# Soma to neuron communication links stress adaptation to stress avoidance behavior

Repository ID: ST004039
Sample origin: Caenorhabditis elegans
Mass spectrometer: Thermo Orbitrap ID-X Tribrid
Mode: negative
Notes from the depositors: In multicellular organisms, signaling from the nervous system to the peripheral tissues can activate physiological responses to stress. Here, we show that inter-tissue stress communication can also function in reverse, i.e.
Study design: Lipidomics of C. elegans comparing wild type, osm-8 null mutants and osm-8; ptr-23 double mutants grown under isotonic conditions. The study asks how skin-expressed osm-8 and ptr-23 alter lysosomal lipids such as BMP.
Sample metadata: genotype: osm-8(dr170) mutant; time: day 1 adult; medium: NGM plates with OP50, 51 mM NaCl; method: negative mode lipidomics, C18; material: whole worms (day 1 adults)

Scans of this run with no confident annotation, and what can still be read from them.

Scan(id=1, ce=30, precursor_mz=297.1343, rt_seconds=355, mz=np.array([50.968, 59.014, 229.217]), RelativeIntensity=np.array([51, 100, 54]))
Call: Composition C15H21O6-; not identified further. A better scan would help confirm this. The spectrum may be mixed.

Scan(id=2, precursor_charge="1-", ce=30, precursor_mz=465.4309, rt_seconds=355, mz=np.array([59.014, 61.988, 91.862, 465.431]), RelativeIntensity=np.array([38, 15, 7, 100]), annotation=["C2H3O2-", "", "", "precursor"])
Call: Best ion formula, uncertain: C30H57O3-. A better scan would help confirm this. (p = 0.71) The spectrum may be mixed.

Scan(id=3, ce=30, precursor_mz=357.1550, rt_seconds=355, mz=np.array([59.014, 65.995, 87.009, 128.977, 135.942, 143.070]), RelativeIntensity=np.array([100, 19, 40, 19, 21, 25]), annotation=["C2H3O2-", "", "C3H3O3-", "", "", "C7H11O3-"])
Call: Composition C17H25O8-; not identified further. A better scan would help confirm this. (p = 0.91) The spectrum may be mixed.

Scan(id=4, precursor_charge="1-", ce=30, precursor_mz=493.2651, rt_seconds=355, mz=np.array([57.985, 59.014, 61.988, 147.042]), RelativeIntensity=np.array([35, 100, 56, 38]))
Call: Best ion formula, uncertain: C23H41O11-. This ion alone may not settle the call. Some main peaks are unassigned, so the spectrum may be mixed. The spectrum may be mixed.

Scan(id=5, ce=30, precursor_mz=329.1241, rt_seconds=355, mz=np.array([59.014, 87.009, 142.095, 143.071, 311.222]), RelativeIntensity=np.array([100, 44, 25, 59, 25]), annotation=["C2H3O2-", "C3H3O3-", "", "C7H11O3-", ""])
Call: Best ion formula, uncertain: C15H21O8-. A better scan would help confirm this. (p = 0.89) The spectrum may be mixed.

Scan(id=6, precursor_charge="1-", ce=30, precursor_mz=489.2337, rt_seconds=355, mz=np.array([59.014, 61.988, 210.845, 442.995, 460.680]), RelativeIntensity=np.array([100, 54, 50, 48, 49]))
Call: Best ion formula, uncertain: C23H37O11-. This ion alone may not settle the call. Some main peaks are unassigned, so the spectrum may be mixed. The spectrum may be mixed.

Scan(id=7, ce=30, precursor_mz=385.1859, rt_seconds=356, mz=np.array([55.921, 59.014, 63.988, 168.874]), RelativeIntensity=np.array([32, 100, 36, 32]), annotation=["", "C2H3O2-", "", ""])
Call: Composition C19H29O8-; not identified further. A better scan would help confirm this. (p = 0.93) The spectrum may be mixed.

Scan(id=8, ce=30, precursor_mz=403.2334, rt_seconds=356, mz=np.array([59.014, 61.950, 211.091, 238.934, 247.792, 320.277]), RelativeIntensity=np.array([100, 20, 19, 19, 17, 22]), annotation=["C2H3O2-", "", "", "", "", ""])
Call: Best ion formula, uncertain: C20H35O8-. (p = 0.63) The spectrum may be mixed.

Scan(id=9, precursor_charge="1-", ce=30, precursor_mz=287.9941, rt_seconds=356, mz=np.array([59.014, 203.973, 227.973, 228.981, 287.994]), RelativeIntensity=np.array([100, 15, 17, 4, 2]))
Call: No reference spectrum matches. Ranked ion formulas (unconfirmed): C8H8N3O5P2- 0.85; C6H11NO8PS- 0.10. If right, neutral C8H9N3O5P2, [M-H]-. If C8H8N3O5P2-: peaks explained: 227.973 C6H4N3O3P2-, 203.973 C4H4N3O3P2-, 59.014 C2H3O2-. Losses from the precursor: C2H4O2 to 227.973.

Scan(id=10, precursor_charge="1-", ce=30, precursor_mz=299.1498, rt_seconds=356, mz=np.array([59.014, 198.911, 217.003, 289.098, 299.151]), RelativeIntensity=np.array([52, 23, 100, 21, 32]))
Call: Best ion formula, uncertain: C15H23O6-. A better scan would help confirm this. The spectrum may be mixed.

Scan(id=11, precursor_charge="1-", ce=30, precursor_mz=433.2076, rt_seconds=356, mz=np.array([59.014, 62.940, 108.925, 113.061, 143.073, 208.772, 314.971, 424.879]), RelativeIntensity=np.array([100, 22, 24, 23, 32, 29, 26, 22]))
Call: Composition C20H33O10-; not identified further. A better scan would help confirm this. The spectrum may be mixed.

Scan(id=12, ce=30, precursor_mz=357.1915, rt_seconds=356, mz=np.array([59.014, 87.009, 87.122, 99.045, 145.069, 200.935, 284.727]), RelativeIntensity=np.array([100, 77, 34, 33, 35, 31, 33]), annotation=["C2H3O2-", "C3H3O3-", "", "C5H7O2-", "", "", ""])
Call: Best ion formula, uncertain: C18H29O7-. (p = 0.65) The spectrum may be mixed.

Scan(id=13, ce=30, precursor_mz=329.1605, rt_seconds=357, mz=np.array([54.022, 59.014, 65.045, 87.009, 143.072, 329.160]), RelativeIntensity=np.array([20, 100, 20, 21, 47, 73]), annotation=["", "C2H3O2-", "", "C3H3O3-", "C7H11O3-", "precursor"])
Call: Composition C16H25O7-; not identified further. A better scan would help confirm this. (p = 0.96)

Scan(id=14, ce=30, precursor_mz=415.2335, rt_seconds=357, mz=np.array([59.014, 87.008, 143.072, 232.789, 288.885]), RelativeIntensity=np.array([100, 28, 28, 21, 17]), annotation=["C2H3O2-", "C3H3O3-", "C7H11O3-", "", ""])
Call: Best ion formula, uncertain: C21H35O8-. (p = 0.78) The spectrum may be mixed.

Scan(id=15, ce=30, precursor_mz=317.1241, rt_seconds=357, mz=np.array([57.035, 59.014, 87.009, 95.042, 95.050, 99.045, 113.061, 119.997, 143.071, 164.200, 234.976]), RelativeIntensity=np.array([18, 100, 36, 13, 13, 52, 20, 16, 15, 15, 16]), annotation=["C3H5O-", "C2H3O2-", "C3H3O3-", "", "C6H7O-", "C5H7O2-", "C6H9O2-", "", "C7H11O3-", "", ""])
Call: Best ion formula, uncertain: C14H21O8-. (p = 0.57) The spectrum may be mixed.

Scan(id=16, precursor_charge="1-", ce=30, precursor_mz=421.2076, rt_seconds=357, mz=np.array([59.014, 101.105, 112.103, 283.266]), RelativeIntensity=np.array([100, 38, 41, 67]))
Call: Best ion formula, uncertain: C19H33O10-. This ion alone may not settle the call. Some main peaks are unassigned, so the spectrum may be mixed.

Scan(id=17, ce=30, precursor_mz=459.2234, rt_seconds=357, mz=np.array([59.014, 61.988, 87.009, 97.066, 113.061, 283.264, 301.716, 333.730, 349.036]), RelativeIntensity=np.array([100, 23, 24, 25, 22, 35, 19, 20, 21]), annotation=["C2H3O2-", "", "C3H3O3-", "C6H9O-", "C6H9O2-", "", "", "", ""])
Call: Best ion formula, uncertain: C22H35O10-. This ion alone may not settle the call. (p = 0.66) The spectrum may be mixed.

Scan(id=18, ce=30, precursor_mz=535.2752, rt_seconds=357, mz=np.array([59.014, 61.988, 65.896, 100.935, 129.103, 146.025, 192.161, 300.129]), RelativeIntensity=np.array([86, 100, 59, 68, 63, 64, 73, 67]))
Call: Best ion formula, uncertain: C25H43O12-. This ion alone may not settle the call. Some main peaks are unassigned, so the spectrum may be mixed. The spectrum may be mixed.

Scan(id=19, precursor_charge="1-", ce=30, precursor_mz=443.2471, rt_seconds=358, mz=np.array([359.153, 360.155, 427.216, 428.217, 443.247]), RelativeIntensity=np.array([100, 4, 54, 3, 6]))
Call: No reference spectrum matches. Ranked ion formulas (unconfirmed): C23H39O6S- 0.77. If right, neutral C23H40O6S, [M-H]-. If C23H39O6S-: peaks explained: 427.216 C22H35O6S-, 359.153 C17H27O6S-.
